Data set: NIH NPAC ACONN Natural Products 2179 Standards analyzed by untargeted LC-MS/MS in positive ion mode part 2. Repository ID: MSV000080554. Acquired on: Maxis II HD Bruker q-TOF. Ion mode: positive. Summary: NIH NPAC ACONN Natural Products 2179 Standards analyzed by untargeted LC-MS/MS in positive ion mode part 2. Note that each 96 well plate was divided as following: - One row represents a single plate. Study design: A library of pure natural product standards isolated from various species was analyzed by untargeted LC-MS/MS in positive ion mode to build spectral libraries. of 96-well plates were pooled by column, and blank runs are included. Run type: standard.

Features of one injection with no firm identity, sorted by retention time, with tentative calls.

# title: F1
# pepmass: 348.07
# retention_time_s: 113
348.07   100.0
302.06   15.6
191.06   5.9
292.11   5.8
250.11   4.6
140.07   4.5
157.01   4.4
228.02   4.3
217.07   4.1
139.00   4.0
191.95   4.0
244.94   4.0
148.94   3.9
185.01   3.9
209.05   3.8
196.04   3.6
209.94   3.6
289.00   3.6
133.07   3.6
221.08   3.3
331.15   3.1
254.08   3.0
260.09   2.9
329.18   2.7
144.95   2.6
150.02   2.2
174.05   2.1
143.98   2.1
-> Composition C14H15NNaO8+; not identified further. Another ion of the same compound would help confirm this.

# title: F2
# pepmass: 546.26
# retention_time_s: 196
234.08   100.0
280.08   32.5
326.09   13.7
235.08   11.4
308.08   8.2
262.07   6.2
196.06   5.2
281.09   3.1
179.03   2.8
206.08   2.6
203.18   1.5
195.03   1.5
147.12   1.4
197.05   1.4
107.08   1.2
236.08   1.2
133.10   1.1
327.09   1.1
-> Ion C29H40NO9+, likely [M+H]+ of C29H39NO9; structure open.

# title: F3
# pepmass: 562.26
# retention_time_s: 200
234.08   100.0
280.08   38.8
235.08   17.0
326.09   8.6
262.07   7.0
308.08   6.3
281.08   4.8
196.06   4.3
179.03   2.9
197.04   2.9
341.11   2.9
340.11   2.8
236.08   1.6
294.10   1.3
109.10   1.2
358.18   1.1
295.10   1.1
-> Best ion formula, uncertain: C29H40NO10+.

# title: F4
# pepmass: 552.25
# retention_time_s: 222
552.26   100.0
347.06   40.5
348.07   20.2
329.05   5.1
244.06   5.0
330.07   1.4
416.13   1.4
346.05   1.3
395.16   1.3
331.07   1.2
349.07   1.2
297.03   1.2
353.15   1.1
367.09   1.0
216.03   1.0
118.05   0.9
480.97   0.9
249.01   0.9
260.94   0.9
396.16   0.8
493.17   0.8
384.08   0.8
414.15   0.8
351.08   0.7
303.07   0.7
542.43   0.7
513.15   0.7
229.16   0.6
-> [M+Na]+ of C29H39NO8; a weak lead is COc1cc2c(c(O)c1OCC=C(C)CCC=C(C)CCC=C(C)C)CN(C(CCC(=O)O)C(=O)O)C2=O or something close to it.
Candidates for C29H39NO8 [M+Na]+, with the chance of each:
  COc1cc2c(c(O)c1OCC=C(C)CCC=C(C)CCC=C(C)C)CN(C(CCC(=O)O)C(=O)O)C2=O: 0.22
  other: 0.78

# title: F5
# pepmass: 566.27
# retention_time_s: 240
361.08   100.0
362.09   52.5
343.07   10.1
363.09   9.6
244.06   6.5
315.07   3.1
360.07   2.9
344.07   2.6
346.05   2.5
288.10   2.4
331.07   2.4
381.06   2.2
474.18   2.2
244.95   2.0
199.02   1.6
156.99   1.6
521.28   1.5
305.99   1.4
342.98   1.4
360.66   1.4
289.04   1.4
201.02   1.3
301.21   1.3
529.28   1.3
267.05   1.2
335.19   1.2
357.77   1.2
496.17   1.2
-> Ion C30H41NNaO8+, likely [M+Na]+ of C30H41NO8; structure open.

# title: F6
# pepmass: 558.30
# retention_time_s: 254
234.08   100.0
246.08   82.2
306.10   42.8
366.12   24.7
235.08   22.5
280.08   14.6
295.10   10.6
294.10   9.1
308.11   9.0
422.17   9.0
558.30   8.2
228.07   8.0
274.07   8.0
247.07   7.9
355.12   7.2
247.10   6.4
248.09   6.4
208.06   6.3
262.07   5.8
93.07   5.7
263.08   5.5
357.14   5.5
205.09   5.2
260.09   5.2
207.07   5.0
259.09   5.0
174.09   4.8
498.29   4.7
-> Best ion formula, uncertain: C31H44NO8+.

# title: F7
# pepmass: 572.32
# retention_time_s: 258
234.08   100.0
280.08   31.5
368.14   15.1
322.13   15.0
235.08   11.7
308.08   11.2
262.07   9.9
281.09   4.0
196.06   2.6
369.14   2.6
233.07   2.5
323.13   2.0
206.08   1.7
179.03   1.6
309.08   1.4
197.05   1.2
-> Best ion formula, uncertain: C32H46NO8+.

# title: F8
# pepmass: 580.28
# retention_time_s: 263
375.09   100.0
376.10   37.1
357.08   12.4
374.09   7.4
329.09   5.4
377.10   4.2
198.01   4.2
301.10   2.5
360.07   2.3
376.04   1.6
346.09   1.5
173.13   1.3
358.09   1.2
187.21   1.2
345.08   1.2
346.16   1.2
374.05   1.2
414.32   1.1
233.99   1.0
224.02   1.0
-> Ion C31H43NNaO8+, likely [M+Na]+ of C31H43NO8; structure open.
Candidates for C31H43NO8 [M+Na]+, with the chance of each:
  COC(=O)CCC(C(=O)OC)N1Cc2c(cc(OC)c(OCC=C(C)CCC=C(C)CCC=C(C)C)c2O)C1=O (in silico): 0.12
  COC(=O)CCCC(C(=O)O)N1Cc2c(cc(OC)c(OCC=C(C)CCC=C(C)CCC=C(C)C)c2O)C1=O (in silico): 0.03
  other: 0.85

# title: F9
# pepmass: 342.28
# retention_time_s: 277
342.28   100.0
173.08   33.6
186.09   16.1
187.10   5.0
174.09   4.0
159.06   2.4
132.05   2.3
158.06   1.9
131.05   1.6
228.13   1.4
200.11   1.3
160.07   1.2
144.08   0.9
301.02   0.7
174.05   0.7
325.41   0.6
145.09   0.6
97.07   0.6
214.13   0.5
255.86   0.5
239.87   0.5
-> [M+H]+ of C23H35NO; a weak lead is Dihydroevocarpine, CCCCCCCCCCCCCc1cc(=O)c2ccccc2n1C or something close to it.
Candidates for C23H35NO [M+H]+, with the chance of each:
  Dihydroevocarpine, CCCCCCCCCCCCCc1cc(=O)c2ccccc2n1C: 0.62
  other: 0.38

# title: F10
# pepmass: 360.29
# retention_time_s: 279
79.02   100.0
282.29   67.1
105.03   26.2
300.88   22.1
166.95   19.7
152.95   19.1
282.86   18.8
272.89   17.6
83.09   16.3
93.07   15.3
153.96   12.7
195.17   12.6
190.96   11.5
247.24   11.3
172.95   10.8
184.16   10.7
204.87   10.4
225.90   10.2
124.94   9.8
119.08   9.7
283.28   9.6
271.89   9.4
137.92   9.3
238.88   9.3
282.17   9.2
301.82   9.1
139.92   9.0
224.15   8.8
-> Best ion formula, uncertain: C23H38NO2+. Another ion of the same compound would help confirm this.

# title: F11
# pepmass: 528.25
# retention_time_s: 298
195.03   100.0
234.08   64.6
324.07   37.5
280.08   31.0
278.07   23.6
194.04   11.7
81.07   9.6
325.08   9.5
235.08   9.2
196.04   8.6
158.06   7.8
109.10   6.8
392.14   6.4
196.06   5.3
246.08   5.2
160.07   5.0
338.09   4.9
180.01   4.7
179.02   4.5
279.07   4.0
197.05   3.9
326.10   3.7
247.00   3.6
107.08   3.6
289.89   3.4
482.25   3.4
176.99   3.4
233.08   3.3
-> Best ion formula, uncertain: C29H38NO8+.

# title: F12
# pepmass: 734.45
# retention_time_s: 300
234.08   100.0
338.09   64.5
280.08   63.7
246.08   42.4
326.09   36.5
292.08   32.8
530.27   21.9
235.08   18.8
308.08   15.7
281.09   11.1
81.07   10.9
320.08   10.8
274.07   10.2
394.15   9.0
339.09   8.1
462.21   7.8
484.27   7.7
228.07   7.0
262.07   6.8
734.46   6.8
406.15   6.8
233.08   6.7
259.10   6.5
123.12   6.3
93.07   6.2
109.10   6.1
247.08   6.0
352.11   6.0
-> Best ion formula, uncertain: C44H64NO8+.
Candidates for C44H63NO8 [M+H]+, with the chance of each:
  Emeriphenolicin F, COC(=O)C(CCC(=O)OCC=C(C)CCC=C(C)CCC=C(C)C)N1Cc2c(cc(O)c(OCC=C(C)CCC=C(C)CCC=C(C)C)c2O)C1=O: 0.05
  COC(=O)CCC(C(=O)OCC=C(C)CCC=C(C)CCC=C(C)C)N1Cc2c(cc(O)c(OCC=C(C)CCC=C(C)CCC=C(C)C)c2O)C1=O: 0.05
  other: 0.90

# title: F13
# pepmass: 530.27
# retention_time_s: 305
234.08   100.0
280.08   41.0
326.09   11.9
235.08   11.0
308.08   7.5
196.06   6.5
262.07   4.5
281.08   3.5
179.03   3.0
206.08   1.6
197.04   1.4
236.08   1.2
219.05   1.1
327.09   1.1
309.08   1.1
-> Ion C29H40NO8+, likely [M+H]+ of C29H39NO8; structure open.
Candidates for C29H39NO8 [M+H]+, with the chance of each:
  COc1cc2c(c(O)c1OCC=C(C)CCC=C(C)CCC=C(C)C)CN(C(CCC(=O)O)C(=O)O)C2=O: 0.19
  other: 0.81
